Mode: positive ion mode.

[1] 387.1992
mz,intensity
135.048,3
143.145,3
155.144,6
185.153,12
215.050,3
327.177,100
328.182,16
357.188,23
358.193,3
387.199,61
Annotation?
Losses from the precursor: CH2O to 357.188, C2H4O2 to 327.177. Observed at 424 s.

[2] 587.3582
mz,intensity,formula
87.045,6,C4H7O2+
121.064,13,C8H9O+
163.075,15,C10H11O2+
177.127,100,C12H17O+
178.131,14,
207.101,32,C12H15O3+
208.104,5,
219.137,9,C14H19O2+
263.163,29,C16H23O3+
264.167,5,
Identity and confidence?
Ion C34H51O8+, likely [M+H]+ of C34H50O8; structure open. Class: Benzene and substituted derivatives. Estimated probability 0.95. Observed at 470 s.
Structure candidates for C34H50O8 [M+H]+, most likely first: Cc1cc(CCC(=O)OCCOCCOCCOC(=O)CCc2cc(C)c(O)c(C(C)(C)C)c2)cc(C(C)(C)C)c1O (0.30) | something else (0.70)

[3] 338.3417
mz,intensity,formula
83.086,61,C6H11+
95.086,44,C7H11+
97.101,59,C7H13+
111.080,45,C7H11O+
114.091,69,C6H12NO+
121.100,53,C9H13+
135.117,67,C10H15+
149.132,45,C11H17+
321.314,43,C22H41O+ (loss of NH3)
338.341,100,C22H44NO+ precursor
Best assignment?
Ion C22H44NO+, likely [M+H]+ of C22H43NO; structure open. Class: Fatty Acyls. Estimated probability 0.97. Observed at 574 s.

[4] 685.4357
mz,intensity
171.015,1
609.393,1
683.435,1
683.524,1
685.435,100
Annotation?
Composition C42H63NaO4P+; not identified further. This ion alone may not settle the call. Observed at 677 s.

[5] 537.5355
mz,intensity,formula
203.053,2,
281.295,13,C18H37N2+
282.280,100,C18H36NO+
283.282,23,
299.304,23,C18H39N2O+
300.312,6,
507.245,2,
534.608,2,
535.318,2,
537.541,3,C34H69N2O2+ precursor
Annotation?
Tentatively N-[2-(hexadecanoylamino)ethyl]hexadecanamide, CCCCCCCCCCCCCCCC(=O)NCCNC(=O)CCCCCCCCCCCCCCC or a related isomer (C34H68N2O2, [M+H]+). Class: Fatty Acyls. Estimated probability 0.68. Observed at 683 s.
Structure candidates for C34H68N2O2 [M+H]+, most likely first: N-[2-(hexadecanoylamino)ethyl]hexadecanamide, CCCCCCCCCCCCCCCC(=O)NCCNC(=O)CCCCCCCCCCCCCCC (0.68) | something else (0.32)

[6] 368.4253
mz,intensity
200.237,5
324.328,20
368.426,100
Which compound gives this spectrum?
Best ion formula, uncertain: C25H54N+. Observed at 717 s.

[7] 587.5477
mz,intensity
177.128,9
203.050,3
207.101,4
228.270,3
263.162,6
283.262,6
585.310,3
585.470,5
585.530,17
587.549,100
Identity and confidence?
Best ion formula, uncertain: C36H72N2NaO2+. This ion alone may not settle the call. Observed at 728 s.

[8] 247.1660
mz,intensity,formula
83.061,3,
107.061,7,C6H7N2+
124.087,100,C6H10N3+
125.089,6,
136.062,1,
148.087,29,C8H10N3+ (loss of C4H9N3)
149.089,3,
165.112,12,
166.118,2,
189.113,3,
Annotation?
Best ion formula, uncertain: C12H19N6+. Estimated probability 0.74. Observed at 788 s.

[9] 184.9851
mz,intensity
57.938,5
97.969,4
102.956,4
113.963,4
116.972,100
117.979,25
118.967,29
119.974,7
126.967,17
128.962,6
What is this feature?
Reads as inorganic or metal-containing ion. Estimated probability 0.80. Observed at 793 s.

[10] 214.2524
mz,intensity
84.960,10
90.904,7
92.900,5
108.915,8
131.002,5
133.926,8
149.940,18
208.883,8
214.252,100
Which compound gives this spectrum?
Best ion formula, uncertain: C14H32N+. Observed at 799 s.

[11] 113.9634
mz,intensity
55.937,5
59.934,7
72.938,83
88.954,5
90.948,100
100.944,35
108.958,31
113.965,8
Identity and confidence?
Reads as inorganic or metal-containing ion. Estimated probability 0.80. Observed at 799 s.

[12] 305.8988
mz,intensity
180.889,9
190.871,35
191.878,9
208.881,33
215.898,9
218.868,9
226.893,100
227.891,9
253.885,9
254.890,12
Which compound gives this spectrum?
Reads as inorganic or metal-containing ion. This scan alone may not settle the call. Estimated probability 0.78. Observed at 802 s.

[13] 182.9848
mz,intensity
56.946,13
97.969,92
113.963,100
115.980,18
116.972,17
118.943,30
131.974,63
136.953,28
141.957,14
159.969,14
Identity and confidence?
Reads as inorganic or metal-containing ion. Estimated probability 0.80. Observed at 805 s.

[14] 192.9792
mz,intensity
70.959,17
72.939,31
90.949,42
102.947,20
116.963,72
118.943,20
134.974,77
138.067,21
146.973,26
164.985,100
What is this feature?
Reads as inorganic or metal-containing ion. Estimated probability 0.80. Observed at 806 s.

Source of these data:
Instrument: maXis
Study design: Untargeted LC-MS/MS metabolomics of non-fermented liquid foods and beverages such as sauces, juices, milks and sodas, from the Global FoodOmics project. Samples are ethanol extracts of diverse food items, with blanks and a standard mix as controls.
This injection: run type: blank; method: C18 RP-UHPLC, positive mode, maXis Impact
Data set: GFOP - Food - Plate8 normalLQ
Keywords: Global FoodOmics, GFOP, food, beverage, liquid, metabolome
MassIVE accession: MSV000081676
